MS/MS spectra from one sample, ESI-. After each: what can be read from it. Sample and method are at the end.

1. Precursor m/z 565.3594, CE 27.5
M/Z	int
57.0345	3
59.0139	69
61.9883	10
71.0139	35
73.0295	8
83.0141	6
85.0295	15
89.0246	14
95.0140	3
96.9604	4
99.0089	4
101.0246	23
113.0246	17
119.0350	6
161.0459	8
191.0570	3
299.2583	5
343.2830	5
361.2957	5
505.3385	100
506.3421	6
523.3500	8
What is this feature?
Losses from the precursor: C2H4O2 to 505.3385. Small ions: 113.0246 C5H5O3-, 101.0246 C4H5O3-, 85.0295 C4H5O2-, 71.0139 C3H3O2-, 59.0139 C2H3O2-. Ranked ion formulas (unconfirmed): C28H53O11- (score 0.89, explains 83%).

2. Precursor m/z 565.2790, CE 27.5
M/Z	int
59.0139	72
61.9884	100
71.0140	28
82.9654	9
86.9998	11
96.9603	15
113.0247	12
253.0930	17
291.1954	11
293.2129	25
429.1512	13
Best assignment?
Best ion formula, uncertain: C27H46ClO10-. (p = 0.74).

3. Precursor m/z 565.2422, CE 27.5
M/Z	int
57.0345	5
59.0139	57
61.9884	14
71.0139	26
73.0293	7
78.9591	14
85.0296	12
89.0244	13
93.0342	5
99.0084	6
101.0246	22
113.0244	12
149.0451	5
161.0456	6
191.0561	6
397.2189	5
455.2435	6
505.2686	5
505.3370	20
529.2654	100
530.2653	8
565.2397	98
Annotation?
Losses from the precursor: HCl to 529.2654. Small ions: 101.0246 C4H5O3-, 89.0244 C3H5O3-, 85.0296 C4H5O2-, 71.0139 C3H3O2-, 59.0139 C2H3O2-.

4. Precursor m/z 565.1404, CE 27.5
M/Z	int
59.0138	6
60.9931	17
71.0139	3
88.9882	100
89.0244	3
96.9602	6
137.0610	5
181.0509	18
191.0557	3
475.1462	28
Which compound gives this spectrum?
Small ions: 59.0138 C2H3O2-. Ranked ion formulas (unconfirmed): C16H30N4O16P- (score 0.12, explains 92%).

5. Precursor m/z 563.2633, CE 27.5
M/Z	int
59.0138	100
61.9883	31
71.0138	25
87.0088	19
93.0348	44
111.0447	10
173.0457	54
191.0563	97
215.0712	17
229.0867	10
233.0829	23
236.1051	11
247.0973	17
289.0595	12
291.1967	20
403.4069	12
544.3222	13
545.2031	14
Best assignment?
Small ions: 173.0457 C7H9O5-, 93.0348 C6H5O-, 87.0088 C3H3O3-, 71.0138 C3H3O2-, 59.0138 C2H3O2-.

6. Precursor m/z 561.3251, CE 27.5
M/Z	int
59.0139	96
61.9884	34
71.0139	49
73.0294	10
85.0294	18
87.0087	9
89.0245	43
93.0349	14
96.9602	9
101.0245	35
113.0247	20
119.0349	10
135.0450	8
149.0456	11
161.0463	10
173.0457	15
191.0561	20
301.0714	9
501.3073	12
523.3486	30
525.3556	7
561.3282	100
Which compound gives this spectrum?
Small ions: 113.0247 C5H5O3-, 101.0245 C4H5O3-, 89.0245 C3H5O3-, 71.0139 C3H3O2-, 59.0139 C2H3O2-.

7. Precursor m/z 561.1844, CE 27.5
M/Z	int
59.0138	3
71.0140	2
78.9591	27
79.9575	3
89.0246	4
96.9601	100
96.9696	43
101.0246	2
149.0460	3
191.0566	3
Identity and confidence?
Ranked ion formulas (unconfirmed): C25H39O8P2S- (score 0.13, explains 94%).

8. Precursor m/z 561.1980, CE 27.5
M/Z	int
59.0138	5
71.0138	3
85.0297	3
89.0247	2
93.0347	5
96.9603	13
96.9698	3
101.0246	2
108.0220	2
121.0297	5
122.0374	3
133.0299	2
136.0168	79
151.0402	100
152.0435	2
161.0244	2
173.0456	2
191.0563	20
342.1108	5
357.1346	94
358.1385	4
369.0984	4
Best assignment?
Main product ions: 357.1346 C20H21O6-, 191.0563 C7H11O6-, 151.0402 C8H7O3-. Ion C28H33O12-, likely [M-H]- of C28H34O12; structure open. Likely class: Lignan glycosides. (p = 0.98).
Structure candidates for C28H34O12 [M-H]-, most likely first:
  COc1cc(C2OCC3C(c4ccc(OC5OC(COC(C)=O)C(O)C(O)C5O)c(OC)c4)OCC23)ccc1O (in silico) (0.07)
  COc1cc(C2OCC3C(c4ccc(OC5OC(CO)C(O)C(O)C5OC(C)=O)c(OC)c4)OCC23)ccc1O (in silico) (0.03)
  none of these (0.90)

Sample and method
Species named by the depositors: Ilex latifolia
Instrument: Q Exactive
Data set: Reference metabolome of Ilex latifolia, several tissues, redundant spectra removed
